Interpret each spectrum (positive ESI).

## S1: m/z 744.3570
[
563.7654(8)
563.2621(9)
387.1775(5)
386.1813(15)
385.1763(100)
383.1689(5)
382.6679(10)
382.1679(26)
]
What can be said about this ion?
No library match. Candidate ion formulas, none certain: C37H55NNaO13+ 0.38. RT = 388 s

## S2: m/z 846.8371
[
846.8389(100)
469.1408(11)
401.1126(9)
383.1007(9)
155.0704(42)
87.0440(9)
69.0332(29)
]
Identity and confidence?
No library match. Formula: undetermined. Fragments with one fitting formula: 155.0704 C8H11O3+, 87.0440 C4H7O2+, 69.0332 C4H5O+. RT = 858 s

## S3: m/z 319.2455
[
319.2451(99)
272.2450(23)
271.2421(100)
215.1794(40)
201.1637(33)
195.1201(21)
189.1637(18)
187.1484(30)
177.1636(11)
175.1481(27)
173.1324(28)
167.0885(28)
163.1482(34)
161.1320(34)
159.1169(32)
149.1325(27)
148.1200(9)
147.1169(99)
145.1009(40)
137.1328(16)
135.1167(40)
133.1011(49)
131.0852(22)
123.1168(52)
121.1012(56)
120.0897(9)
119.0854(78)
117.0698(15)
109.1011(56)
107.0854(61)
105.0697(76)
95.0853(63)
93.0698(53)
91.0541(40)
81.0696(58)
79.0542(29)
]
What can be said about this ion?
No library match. Candidate ion formulas, none certain: C21H35S+ 0.44. Mass differences fit CH4S to 271.2421. Fragments with one fitting formula: 173.1324 C13H17+, 163.1482 C12H19+, 161.1320 C12H17+, 159.1169 C12H15+, 149.1325 C11H17+, 147.1169 C11H15+, 145.1009 C11H13+, 137.1328 C10H17+, 135.1167 C10H15+, 133.1011 C10H13+, 131.0852 C10H11+, 123.1168 C9H15+, 121.1012 C9H13+, 119.0854 C9H11+, 117.0698 C9H9+, 109.1011 C8H13+, 107.0854 C8H11+, 105.0697 C8H9+, 95.0853 C7H11+, 93.0698 C7H9+, 91.0541 C7H7+, 81.0696 C6H9+, 79.0542 C6H7+. Possible markers: 91.0541 (benzyl or tropylium). RT = 950 s

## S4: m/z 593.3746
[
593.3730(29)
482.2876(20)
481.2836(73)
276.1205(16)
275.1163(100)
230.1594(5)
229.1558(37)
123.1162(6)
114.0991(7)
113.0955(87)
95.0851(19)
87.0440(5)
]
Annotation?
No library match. Formula: undetermined. Fragments with one fitting formula: 123.1162 C9H15+, 95.0851 C7H11+. RT = 1176 s

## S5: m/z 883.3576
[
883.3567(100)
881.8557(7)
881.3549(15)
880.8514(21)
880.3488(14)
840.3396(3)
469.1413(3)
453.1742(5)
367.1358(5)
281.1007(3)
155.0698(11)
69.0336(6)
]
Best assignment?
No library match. Formula: undetermined. Fragments with one fitting formula: 155.0698 C8H11O3+, 69.0336 C4H5O+. RT = 932 s

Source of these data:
Sample origin: Burkholderia
Acquired on: impact
Extract: ethyl acetate
Medium: LB
Genotype: wild type
Strain: Burkholderia cenocepacia K56-2
Data set: Burkholderia trimethoprim LB
Repository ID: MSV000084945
